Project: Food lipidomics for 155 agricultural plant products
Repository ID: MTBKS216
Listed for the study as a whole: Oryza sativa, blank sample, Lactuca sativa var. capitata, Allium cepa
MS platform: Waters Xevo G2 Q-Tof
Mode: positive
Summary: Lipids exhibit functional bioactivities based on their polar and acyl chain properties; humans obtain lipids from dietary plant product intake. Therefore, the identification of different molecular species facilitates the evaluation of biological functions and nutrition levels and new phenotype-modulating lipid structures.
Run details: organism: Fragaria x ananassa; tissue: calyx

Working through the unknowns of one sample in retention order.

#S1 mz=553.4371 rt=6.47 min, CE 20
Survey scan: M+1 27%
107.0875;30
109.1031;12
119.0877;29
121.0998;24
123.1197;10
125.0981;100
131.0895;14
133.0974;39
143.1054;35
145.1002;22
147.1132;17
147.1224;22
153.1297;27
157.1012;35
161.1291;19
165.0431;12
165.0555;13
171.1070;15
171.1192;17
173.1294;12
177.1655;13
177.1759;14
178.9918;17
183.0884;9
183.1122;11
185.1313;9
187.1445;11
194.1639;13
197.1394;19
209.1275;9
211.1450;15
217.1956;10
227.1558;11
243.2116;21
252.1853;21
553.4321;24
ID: Tentative composition C40H57O+. A better scan would help confirm this. Some main peaks are unassigned, so the spectrum may be mixed.

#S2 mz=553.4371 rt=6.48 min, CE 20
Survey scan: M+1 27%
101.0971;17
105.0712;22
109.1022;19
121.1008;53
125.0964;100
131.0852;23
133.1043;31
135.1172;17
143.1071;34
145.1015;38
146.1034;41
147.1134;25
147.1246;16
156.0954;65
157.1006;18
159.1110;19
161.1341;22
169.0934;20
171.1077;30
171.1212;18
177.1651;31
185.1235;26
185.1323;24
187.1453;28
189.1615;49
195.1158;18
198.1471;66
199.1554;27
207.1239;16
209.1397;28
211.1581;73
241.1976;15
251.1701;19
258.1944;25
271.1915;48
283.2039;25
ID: Tentative composition C40H57O+. A better scan would help confirm this. Some main peaks are unassigned, so the spectrum may be mixed.

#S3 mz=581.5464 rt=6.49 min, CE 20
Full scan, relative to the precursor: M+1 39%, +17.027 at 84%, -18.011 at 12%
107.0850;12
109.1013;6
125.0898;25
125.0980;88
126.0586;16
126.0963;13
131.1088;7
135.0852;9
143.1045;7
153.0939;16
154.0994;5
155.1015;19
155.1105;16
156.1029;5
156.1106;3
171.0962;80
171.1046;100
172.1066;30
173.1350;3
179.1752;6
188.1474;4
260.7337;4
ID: Tentative composition C37H73O4+. Some main peaks are unassigned, so the spectrum may be mixed.

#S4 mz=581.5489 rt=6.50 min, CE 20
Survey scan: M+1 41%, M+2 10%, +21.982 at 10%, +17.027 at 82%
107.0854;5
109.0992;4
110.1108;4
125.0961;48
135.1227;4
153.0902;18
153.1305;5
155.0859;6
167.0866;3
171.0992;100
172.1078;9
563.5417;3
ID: Tentative composition C37H73O4+. Another ion of the same compound would help confirm this. Some main peaks are unassigned, so the spectrum may be mixed.

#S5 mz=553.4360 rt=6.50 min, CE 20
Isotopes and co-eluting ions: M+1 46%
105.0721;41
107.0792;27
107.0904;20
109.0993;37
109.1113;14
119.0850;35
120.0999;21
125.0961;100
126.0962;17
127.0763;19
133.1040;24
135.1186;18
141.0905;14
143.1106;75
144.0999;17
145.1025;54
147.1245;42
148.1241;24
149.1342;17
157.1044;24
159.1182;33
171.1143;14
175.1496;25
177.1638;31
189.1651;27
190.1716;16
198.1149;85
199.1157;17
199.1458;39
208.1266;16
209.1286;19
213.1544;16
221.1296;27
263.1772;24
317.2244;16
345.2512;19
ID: Tentative composition C40H57O+. A better scan would help confirm this. Some main peaks are unassigned, so the spectrum may be mixed.

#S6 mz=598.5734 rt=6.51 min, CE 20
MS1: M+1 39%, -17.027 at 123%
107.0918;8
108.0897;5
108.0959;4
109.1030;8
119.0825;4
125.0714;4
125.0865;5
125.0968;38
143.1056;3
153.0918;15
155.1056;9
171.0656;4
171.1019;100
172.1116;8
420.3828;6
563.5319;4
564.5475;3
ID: Tentatively ditetradecyl nonanedioate, CCCCCCCCCCCCCCOC(=O)CCCCCCCC(=O)OCCCCCCCCCCCCCC or a related isomer (C37H72O4, [M+NH4]+). Another ion of the same compound would help confirm this. Confidence 0.58.
Annotated peaks: m/z 125.0968 C8H13O+ | m/z 153.0918 C9H13O2+ | m/z 155.1056 C9H15O2+ | m/z 171.1019 C9H15O3+

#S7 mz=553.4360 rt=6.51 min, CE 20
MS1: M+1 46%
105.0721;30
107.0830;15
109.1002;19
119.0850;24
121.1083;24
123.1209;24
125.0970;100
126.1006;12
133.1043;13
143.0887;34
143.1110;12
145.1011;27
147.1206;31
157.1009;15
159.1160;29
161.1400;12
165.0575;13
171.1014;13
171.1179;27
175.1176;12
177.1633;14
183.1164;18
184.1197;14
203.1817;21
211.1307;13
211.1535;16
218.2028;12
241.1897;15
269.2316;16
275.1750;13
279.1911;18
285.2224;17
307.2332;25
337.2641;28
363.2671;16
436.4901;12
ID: Tentative composition C40H57O+. A better scan would help confirm this. Some main peaks are unassigned, so the spectrum may be mixed.

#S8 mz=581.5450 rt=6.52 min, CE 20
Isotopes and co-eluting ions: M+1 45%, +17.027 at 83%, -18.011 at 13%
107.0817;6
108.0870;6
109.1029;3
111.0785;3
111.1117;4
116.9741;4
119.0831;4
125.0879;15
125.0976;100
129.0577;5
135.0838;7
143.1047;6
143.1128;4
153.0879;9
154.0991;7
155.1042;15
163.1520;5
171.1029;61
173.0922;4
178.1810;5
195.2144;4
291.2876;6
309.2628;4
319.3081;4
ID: Tentative composition C37H73O4+. Likely class: Fatty Acyls. Confidence 0.75.
Annotated peaks: m/z 125.0976 C8H13O+ | m/z 171.1029 C9H15O3+

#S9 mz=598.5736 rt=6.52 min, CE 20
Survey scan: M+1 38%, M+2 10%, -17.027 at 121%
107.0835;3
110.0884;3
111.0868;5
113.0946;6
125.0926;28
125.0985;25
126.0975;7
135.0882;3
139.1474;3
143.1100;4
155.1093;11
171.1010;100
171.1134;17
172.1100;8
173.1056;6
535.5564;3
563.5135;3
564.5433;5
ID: Likely formula C37H72O4 ([M+NH4]+, ion C37H76NO4+). A better scan would help confirm this. Confidence 0.88.
Annotated peaks: m/z 113.0946 C7H13O+ | m/z 171.1010 C9H15O3+

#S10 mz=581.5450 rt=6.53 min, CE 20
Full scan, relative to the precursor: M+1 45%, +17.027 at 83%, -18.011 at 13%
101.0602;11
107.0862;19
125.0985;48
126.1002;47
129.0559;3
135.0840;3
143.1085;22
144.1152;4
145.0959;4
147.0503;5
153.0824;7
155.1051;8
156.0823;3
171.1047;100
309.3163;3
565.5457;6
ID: Tentative composition C37H73O4+. Some main peaks are unassigned, so the spectrum may be mixed.

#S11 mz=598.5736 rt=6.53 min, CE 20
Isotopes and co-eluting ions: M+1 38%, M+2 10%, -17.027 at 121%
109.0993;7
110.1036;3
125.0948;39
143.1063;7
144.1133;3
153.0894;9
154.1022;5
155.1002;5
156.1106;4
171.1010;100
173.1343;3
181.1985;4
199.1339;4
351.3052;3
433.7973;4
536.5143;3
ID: Likely formula C37H72O4 ([M+NH4]+, ion C37H76NO4+). Confidence 0.88.
Annotated peaks: m/z 125.0948 C8H13O+ | m/z 143.1063 C8H15O2+ | m/z 153.0894 C9H13O2+ | m/z 171.1010 C9H15O3+

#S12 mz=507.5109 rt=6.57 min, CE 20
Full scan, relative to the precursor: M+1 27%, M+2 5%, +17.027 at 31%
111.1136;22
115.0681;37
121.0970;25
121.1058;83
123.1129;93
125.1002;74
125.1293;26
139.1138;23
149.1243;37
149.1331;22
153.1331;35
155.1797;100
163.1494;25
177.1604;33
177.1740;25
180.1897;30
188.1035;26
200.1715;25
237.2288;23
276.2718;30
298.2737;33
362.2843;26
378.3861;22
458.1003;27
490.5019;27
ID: Small ions: 163.1494 C12H19+, 155.1797 C11H23+, 149.1331 C11H17+. No formula scored well. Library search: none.

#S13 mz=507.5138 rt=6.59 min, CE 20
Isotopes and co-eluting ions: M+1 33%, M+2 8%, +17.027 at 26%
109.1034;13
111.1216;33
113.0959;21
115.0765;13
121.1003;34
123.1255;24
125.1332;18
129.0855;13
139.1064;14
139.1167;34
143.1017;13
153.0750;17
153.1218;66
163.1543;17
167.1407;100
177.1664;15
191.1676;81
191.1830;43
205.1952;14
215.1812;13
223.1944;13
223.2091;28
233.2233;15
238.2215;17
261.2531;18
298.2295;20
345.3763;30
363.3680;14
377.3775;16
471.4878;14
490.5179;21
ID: Small ions: 163.1543 C6H19N4O+, 125.1332 C9H17+. No formula scored well. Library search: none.

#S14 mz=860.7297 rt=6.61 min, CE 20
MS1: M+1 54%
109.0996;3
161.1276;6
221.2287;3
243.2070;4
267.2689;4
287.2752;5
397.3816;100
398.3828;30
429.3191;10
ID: Likely formula C53H94O7 ([M+NH4]+, ion C53H98NO7+). Confidence 0.96.
Annotated peaks: m/z 287.2752 C21H35+ | m/z 397.3816 C29H49+
Ranked candidates for C53H94O7 [M+NH4]+: CCCCCCCCCCCCCCCCCC(=O)OCC1OC(OC2CCC3(C)C(=CCC4C3CCC3(C)C(C(C)CCC(CC)C(C)C)CCC43)C2)C(O)C(O)C1O: 0.30 | CCCCCCCCCCCCCCCCCC(=O)OC1C(CO)OC(OC2CCC3(C)C(=CCC4C3CCC3(C)C(C(C)CCC(CC)C(C)C)CCC43)C2)C(O)C1O (in silico): 0.03 | something else: 0.67

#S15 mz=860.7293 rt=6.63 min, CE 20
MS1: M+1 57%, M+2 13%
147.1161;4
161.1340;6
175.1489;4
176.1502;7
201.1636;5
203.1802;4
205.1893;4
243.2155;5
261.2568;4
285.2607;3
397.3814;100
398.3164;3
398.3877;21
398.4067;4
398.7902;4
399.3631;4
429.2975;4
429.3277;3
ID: Likely formula C53H94O7 ([M+NH4]+, ion C53H98NO7+). Confidence 0.92.
Annotated peaks: m/z 147.1161 C11H15+ | m/z 161.1340 C12H17+ | m/z 201.1636 C15H21+ | m/z 397.3814 C29H49+ | m/z 399.3631 C28H47O+ | m/z 429.2975 C27H41O4+
Ranked candidates for C53H94O7 [M+NH4]+: CCCCCCCCCCCCCCCCCC(=O)OCC1OC(OC2CCC3(C)C(=CCC4C3CCC3(C)C(C(C)CCC(CC)C(C)C)CCC43)C2)C(O)C(O)C1O: 0.30 | CCCCCCCCCCCCCCCCCC(=O)OC1C(CO)OC(OC2CCC3(C)C(=CCC4C3CCC3(C)C(C(C)CCC(CC)C(C)C)CCC43)C2)C(O)C1O (in silico): 0.03 | something else: 0.67

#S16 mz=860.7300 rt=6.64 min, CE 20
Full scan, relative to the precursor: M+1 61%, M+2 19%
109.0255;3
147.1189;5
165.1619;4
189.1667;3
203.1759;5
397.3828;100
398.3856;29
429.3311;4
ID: Likely formula C53H94O7 ([M+NH4]+, ion C53H98NO7+). Confidence 0.95.
Annotated peaks: m/z 397.3828 C29H49+
Ranked candidates for C53H94O7 [M+NH4]+: CCCCCCCCCCCCCCCCCC(=O)OCC1OC(OC2CCC3(C)C(=CCC4C3CCC3(C)C(C(C)CCC(CC)C(C)C)CCC43)C2)C(O)C(O)C1O: 0.30 | CCCCCCCCCCCCCCCCCC(=O)OC1C(CO)OC(OC2CCC3(C)C(=CCC4C3CCC3(C)C(C(C)CCC(CC)C(C)C)CCC43)C2)C(O)C1O (in silico): 0.03 | something else: 0.67
